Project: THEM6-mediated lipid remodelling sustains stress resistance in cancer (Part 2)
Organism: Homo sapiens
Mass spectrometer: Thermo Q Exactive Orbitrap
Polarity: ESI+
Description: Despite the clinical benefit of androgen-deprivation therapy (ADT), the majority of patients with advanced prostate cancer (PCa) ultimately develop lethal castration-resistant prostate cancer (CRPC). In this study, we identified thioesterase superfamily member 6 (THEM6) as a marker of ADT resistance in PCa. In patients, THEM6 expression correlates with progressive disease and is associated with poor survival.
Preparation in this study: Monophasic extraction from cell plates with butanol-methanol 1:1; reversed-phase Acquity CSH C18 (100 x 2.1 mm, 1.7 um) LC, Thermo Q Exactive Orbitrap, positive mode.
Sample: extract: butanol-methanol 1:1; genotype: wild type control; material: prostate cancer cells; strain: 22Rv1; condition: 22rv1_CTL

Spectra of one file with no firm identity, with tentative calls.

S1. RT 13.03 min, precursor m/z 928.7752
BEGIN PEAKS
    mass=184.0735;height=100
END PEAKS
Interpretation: Likely the lipid PC 46:1 (C54H106NO8P, [M+H]+).

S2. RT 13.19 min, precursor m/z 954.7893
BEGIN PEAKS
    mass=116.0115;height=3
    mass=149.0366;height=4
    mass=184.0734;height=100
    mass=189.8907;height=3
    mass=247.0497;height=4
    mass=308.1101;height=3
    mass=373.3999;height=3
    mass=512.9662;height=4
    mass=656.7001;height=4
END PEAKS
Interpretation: Tentative composition C56H109NO8P+. Class: Glycerophospholipids.

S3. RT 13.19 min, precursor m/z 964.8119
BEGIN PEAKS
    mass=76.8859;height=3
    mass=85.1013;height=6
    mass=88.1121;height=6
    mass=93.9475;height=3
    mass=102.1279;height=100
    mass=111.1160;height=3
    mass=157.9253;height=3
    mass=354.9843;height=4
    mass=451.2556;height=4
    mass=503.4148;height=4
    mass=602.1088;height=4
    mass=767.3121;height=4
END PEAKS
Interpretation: Fragments with one fitting formula: 102.1279 C6H16N+, 88.1121 C5H14N+, 85.1013 C6H13+. No confident formula. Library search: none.

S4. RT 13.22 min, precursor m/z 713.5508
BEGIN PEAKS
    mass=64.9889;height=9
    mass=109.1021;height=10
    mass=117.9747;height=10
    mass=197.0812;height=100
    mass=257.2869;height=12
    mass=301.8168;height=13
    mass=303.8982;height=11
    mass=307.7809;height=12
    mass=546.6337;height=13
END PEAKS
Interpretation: Tentative composition C48H73O4+.

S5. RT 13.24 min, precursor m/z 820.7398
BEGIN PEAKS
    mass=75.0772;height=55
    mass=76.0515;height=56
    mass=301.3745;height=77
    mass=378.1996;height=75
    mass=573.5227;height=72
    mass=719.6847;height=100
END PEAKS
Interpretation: Tentative composition C51H98NO6+.

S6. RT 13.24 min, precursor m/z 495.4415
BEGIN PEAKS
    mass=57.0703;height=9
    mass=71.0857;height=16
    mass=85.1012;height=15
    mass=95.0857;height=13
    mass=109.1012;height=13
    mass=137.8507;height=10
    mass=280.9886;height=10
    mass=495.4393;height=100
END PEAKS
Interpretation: Tentative composition C31H59O4+. Class: Glycerolipids. Possibly formed in the source.

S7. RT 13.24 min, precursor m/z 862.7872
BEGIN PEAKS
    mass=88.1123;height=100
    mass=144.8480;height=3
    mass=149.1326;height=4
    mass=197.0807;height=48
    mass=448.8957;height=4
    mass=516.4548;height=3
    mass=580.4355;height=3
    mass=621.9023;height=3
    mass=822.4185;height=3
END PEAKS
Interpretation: Tentative composition C54H104NO6+.

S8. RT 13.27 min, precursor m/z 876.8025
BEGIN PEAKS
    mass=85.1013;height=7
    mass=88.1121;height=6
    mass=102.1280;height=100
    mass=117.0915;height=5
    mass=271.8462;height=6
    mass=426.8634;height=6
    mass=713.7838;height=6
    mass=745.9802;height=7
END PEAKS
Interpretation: Tentative composition C55H106NO6+. Class: Glycerolipids.

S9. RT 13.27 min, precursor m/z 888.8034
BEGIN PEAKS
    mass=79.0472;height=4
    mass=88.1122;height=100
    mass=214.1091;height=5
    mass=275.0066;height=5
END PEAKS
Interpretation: Tentative composition C56H106NO6+.

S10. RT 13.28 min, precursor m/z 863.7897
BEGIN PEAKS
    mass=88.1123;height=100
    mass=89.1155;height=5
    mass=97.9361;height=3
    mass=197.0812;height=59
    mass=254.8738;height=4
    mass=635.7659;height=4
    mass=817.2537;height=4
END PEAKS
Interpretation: Tentative composition C54H104NO6+. The selected precursor is its M+1 isotope peak.

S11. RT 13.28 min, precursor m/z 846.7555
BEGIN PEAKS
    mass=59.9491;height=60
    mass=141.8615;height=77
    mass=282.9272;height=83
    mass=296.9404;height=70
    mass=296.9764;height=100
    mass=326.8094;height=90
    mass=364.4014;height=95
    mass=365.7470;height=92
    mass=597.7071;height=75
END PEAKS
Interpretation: Tentative composition C53H100NO6+. Some main peaks are unassigned, so the spectrum may be mixed.

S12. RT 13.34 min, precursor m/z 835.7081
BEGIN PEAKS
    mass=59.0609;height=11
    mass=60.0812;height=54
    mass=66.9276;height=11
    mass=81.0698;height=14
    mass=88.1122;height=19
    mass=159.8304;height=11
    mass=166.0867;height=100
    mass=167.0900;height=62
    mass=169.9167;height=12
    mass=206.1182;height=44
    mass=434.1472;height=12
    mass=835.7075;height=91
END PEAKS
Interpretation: Fragments with one fitting formula: 88.1122 C5H14N+, 81.0698 C6H9+, 60.0812 C3H10N+, 59.0609 C2H7N2+. No confident formula. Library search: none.

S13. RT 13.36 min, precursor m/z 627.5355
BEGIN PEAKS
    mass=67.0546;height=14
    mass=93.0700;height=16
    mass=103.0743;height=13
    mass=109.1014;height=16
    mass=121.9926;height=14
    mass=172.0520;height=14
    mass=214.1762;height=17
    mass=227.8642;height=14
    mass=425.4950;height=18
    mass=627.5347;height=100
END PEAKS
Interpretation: Tentative composition C41H71O4+.

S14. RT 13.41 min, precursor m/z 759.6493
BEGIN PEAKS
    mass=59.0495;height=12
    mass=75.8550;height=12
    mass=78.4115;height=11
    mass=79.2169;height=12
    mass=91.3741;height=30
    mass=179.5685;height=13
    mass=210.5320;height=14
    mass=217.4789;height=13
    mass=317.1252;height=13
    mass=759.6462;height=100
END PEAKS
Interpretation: The ion is C46H88NaO6+. Another ion of the same compound would help confirm this. Some main peaks are unassigned, so the spectrum may be mixed.

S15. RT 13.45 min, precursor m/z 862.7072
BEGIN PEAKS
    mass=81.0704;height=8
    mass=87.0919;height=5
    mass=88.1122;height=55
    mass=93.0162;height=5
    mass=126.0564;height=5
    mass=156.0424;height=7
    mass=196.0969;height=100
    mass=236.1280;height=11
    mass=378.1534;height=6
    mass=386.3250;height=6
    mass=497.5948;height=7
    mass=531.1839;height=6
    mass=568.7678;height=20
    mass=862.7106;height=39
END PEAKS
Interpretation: Fragments with one fitting formula: 88.1122 C5H14N+, 81.0704 C6H9+. No confident formula. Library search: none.

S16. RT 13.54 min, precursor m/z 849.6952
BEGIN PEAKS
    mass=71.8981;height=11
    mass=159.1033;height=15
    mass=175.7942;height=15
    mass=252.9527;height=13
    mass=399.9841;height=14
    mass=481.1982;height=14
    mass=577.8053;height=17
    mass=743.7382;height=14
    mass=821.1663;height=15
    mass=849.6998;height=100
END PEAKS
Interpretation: The ion is C53H94NaO6+. Another ion of the same compound would help confirm this. Some main peaks are unassigned, so the spectrum may be mixed.
